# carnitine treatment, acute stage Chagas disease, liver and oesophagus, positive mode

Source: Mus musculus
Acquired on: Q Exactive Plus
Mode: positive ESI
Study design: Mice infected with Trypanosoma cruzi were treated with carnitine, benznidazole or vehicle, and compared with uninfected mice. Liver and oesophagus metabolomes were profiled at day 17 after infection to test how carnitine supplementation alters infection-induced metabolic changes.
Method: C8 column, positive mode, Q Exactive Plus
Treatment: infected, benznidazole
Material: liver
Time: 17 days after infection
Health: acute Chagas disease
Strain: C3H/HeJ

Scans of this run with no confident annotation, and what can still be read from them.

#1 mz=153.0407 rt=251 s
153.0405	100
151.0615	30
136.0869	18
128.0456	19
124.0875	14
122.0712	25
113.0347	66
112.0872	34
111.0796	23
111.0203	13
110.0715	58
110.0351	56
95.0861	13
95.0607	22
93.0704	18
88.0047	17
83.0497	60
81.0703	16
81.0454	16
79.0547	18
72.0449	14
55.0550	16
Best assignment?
Ion formula probably C5H5N4O2+. A better scan would help confirm this. Much of the strong signal is not assigned to this ion.

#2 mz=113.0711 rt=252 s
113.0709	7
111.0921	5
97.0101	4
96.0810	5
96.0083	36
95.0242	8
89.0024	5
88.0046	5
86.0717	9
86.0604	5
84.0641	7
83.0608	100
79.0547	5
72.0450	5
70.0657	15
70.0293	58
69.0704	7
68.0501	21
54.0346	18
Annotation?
Likely formula C5H8N2O ([M+H]+, ion C5H9N2O+).
Peaks: 54.0346 C3H4N+ loss of C2H5NO | 68.0501 C4H6N+ loss of CH3NO | 70.0293 C3H4NO+ loss of C2H5N | 70.0657 C4H8N+ loss of HNCO | 72.0450 C3H6NO+ loss of C2H3N | 83.0608 C4H7N2+ loss of CH2O | 86.0604 C4H8NO+ loss of HCN | 113.0709 C5H9N2O+ precursor

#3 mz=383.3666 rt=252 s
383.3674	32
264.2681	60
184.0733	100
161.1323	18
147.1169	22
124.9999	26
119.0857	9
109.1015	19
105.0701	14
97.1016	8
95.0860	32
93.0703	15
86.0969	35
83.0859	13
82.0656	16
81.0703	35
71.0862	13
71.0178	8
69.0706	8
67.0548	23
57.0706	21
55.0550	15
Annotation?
Low-mass fragments fit 161.1323 C12H17+, 147.1169 C11H15+, 119.0857 C9H11+, 109.1015 C8H13+, 105.0701 C8H9+, 97.1016 C7H13+, 95.0860 C7H11+, 93.0703 C7H9+, 86.0969 C5H12N+, 83.0859 C6H11+, 82.0656 C5H8N+, 81.0703 C6H9+, 71.0862 C5H11+, 69.0706 C5H9+, 67.0548 C5H7+, 57.0706 C4H9+, 55.0550 C4H7+. No confident formula. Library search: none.

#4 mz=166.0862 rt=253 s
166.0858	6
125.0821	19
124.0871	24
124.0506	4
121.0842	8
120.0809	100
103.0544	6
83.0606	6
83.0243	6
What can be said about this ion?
Likely Phenylalanine, NC(Cc1ccccc1)C(=O)O (C9H11NO2, [M+H]+). Class: Carboxylic acids and derivatives.
Chance of each structure for C9H11NO2 [M+H]+: 88% Phenylalanine, NC(Cc1ccccc1)C(=O)O | 12% not listed
Peaks: 103.0544 C8H7+ loss of CH5NO2 | 120.0809 C8H10N+ phenylalanine immonium | 166.0858 C9H12NO2+ precursor

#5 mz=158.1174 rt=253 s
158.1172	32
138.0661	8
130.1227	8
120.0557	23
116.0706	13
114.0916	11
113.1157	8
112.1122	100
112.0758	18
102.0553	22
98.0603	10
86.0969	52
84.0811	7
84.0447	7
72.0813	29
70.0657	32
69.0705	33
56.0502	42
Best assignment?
Likely formula C8H15NO2 ([M+H]+, ion C8H16NO2+).
Chance of each structure for C8H15NO2 [M+H]+: 12% 2-(ethenylamino)-4-methylpentanoic acid, C=CNC(CC(C)C)C(=O)O | 4% 2-methyl-4-(2-methylpropyl)-1,3-oxazolidin-5-one, CC(C)CC1NC(C)OC1=O | 84% not listed
Peaks: 56.0502 C3H6N+ | 69.0705 C5H9+ loss of C3H7NO2 | 70.0657 C4H8N+ loss of C4H8O2 | 72.0813 C4H10N+ loss of C4H6O2 | 84.0447 C4H6NO+ loss of C4H10O | 84.0811 C5H10N+ loss of C3H6O2 | 86.0969 C5H12N+ loss of C3H4O2 | 98.0603 C5H8NO+ loss of C3H8O | 102.0553 C4H8NO2+ loss of C4H8 | 112.0758 C6H10NO+ loss of C2H6O | 112.1122 C7H14N+ loss of CH2O2 | 114.0916 C6H12NO+ loss of C2H4O | 116.0706 C5H10NO2+ loss of C3H6 | 130.1227 C7H16NO+ loss of CO | 158.1172 C8H16NO2+ precursor

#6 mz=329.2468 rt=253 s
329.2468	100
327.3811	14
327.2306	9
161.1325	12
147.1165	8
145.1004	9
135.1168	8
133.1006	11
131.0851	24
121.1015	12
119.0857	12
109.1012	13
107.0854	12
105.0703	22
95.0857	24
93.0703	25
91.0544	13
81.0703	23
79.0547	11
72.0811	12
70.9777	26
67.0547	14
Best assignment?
Ion formula C22H33O2+; adduct and structure open.
Peaks: 67.0547 C5H7+ | 79.0547 C6H7+ | 81.0703 C6H9+ | 91.0544 C7H7+ | 93.0703 C7H9+ | 95.0857 C7H11+ | 105.0703 C8H9+ | 107.0854 C8H11+ | 109.1012 C8H13+ | 119.0857 C9H11+ | 121.1015 C9H13+ | 131.0851 C10H11+ | 133.1006 C10H13+ | 135.1168 C10H15+ | 147.1165 C11H15+ | 161.1325 C12H17+ | 329.2468 C22H33O2+ precursor

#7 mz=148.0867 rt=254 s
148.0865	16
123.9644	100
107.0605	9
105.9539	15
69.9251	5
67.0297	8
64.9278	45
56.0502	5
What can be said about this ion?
Ion formula probably C8H10N3+. Much of the strong signal is not assigned to this ion.

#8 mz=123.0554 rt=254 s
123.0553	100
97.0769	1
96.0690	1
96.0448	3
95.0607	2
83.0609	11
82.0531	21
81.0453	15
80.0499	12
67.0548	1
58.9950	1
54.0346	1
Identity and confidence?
[M+H]+ of C6H6N2O; best candidate, uncertain: Nicotinamide, NC(=O)c1cccnc1. Class: Pyridines and derivatives.
Chance of each structure for C6H6N2O [M+H]+: 60% Nicotinamide, NC(=O)c1cccnc1 | 13% Isonicotinamide, NC(=O)c1ccncc1 | 4% 2,4-diazabicyclo[4.2.0]octa-1(6),4-dien-3-one, O=c1ncc2c([nH]1)CC2 | 23% not listed
Peaks: 54.0346 C3H4N+ loss of C3H3NO | 67.0548 C5H7+ loss of CN2O | 80.0499 C5H6N+ loss of HNCO | 81.0453 C4H5N2+ loss of C2H2O | 95.0607 C5H7N2+ loss of CO | 96.0448 C5H6NO+ loss of HCN | 123.0553 C6H7N2O+ precursor

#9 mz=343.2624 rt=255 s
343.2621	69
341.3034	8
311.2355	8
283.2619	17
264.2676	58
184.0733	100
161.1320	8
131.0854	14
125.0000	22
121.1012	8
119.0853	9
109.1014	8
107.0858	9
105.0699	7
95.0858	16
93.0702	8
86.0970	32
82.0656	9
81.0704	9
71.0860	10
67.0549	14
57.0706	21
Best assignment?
Low-mass fragments fit 161.1320 C12H17+, 131.0854 C10H11+, 121.1012 C9H13+, 119.0853 C9H11+, 109.1014 C8H13+, 107.0858 C8H11+, 105.0699 C8H9+, 95.0858 C7H11+, 93.0702 C7H9+, 86.0970 C5H12N+, 82.0656 C5H8N+, 81.0704 C6H9+, 71.0860 C5H11+, 67.0549 C5H7+, 57.0706 C4H9+. No confident formula. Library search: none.

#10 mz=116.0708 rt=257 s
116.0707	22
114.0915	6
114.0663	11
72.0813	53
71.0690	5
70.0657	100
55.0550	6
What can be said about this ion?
[M+H]+ of C5H9NO2; best candidate, uncertain: Proline, O=C(O)C1CCCN1. Class: Carboxylic acids and derivatives.
Chance of each structure for C5H9NO2 [M+H]+: 68% Proline, O=C(O)C1CCCN1 | 4% 2-imino-3-methylbutanoic acid, CC(C)C(=N)C(=O)O | 3% 2-(prop-1-enylamino)acetic acid, CC=CNCC(=O)O | 25% not listed
Peaks: 55.0550 C4H7+ loss of CH3NO2 | 70.0657 C4H8N+ loss of CH2O2 | 72.0813 C4H10N+ loss of CO2 | 116.0707 C5H10NO2+ precursor

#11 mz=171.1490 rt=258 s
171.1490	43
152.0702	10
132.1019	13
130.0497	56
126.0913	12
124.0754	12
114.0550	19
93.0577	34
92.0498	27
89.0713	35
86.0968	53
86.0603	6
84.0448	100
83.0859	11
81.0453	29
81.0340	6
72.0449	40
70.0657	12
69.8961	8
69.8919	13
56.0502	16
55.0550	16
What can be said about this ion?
Ion formula probably C9H19N2O+.
Peaks: 55.0550 C4H7+ | 56.0502 C3H6N+ | 70.0657 C4H8N+ | 72.0449 C3H6NO+ loss of C6H13N | 81.0340 C5H5O+ loss of C4H14N2 | 81.0453 C4H5N2+ loss of C5H14O | 83.0859 C6H11+ loss of C3H8N2O | 84.0448 C4H6NO+ loss of C5H13N | 86.0603 C4H8NO+ loss of C5H11N | 86.0968 C5H12N+ loss of C4H7NO | 89.0713 C3H9N2O+ loss of C6H10 | 92.0498 C6H6N+ loss of C3H13NO | 93.0577 C6H7N+• | 126.0913 C7H12NO+ loss of C2H7N | 171.1490 C9H19N2O+ precursor

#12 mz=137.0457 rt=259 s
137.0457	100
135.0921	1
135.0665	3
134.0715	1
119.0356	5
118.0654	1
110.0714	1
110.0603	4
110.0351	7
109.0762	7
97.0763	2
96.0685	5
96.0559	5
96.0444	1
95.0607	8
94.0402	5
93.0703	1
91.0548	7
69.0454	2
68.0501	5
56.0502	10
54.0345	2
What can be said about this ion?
Likely formula C5H4N4O ([M+H]+, ion C5H5N4O+).

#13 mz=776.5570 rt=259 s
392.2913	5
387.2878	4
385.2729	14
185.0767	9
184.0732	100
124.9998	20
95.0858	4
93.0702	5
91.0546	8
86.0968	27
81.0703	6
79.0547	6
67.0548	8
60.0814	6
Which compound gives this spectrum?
Ion formula probably C45H79NO7P+. Class: Glycerophospholipids.
Peaks: 60.0814 C3H10N+ | 67.0548 C5H7+ | 79.0547 C6H7+ | 81.0703 C6H9+ | 86.0968 C5H12N+ | 91.0546 C7H7+ | 93.0702 C7H9+ | 95.0858 C7H11+ | 124.9998 C2H6O4P+ | 184.0732 C5H15NO4P+ | 392.2913 C20H43NO4P+

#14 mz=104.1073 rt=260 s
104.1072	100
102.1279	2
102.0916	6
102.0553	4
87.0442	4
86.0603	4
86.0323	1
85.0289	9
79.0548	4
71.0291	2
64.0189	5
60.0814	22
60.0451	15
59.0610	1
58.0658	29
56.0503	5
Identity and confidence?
Ion formula probably C5H14NO+.
Peaks: 56.0503 C3H6N+ loss of C2H8O | 58.0658 C3H8N+ loss of C2H6O | 60.0451 C2H6NO+ loss of C3H8 | 60.0814 C3H10N+ loss of C2H4O | 104.1072 C5H14NO+ precursor

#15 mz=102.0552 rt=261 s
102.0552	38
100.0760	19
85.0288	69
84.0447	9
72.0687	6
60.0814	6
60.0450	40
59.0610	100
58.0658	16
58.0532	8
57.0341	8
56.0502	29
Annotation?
Likely formula C4H7NO2 ([M+H]+, ion C4H8NO2+).
Chance of each structure for C4H7NO2 [M+H]+: 19% Acetoacetamide, CC(=O)CC(N)=O | 81% not listed
Peaks: 56.0502 C3H6N+ loss of CH2O2 | 57.0341 C3H5O+ loss of CH3NO | 58.0658 C3H8N+ loss of CO2 | 60.0450 C2H6NO+ loss of C2H2O | 84.0447 C4H6NO+ loss of H2O | 85.0288 C4H5O2+ loss of NH3 | 102.0552 C4H8NO2+ precursor
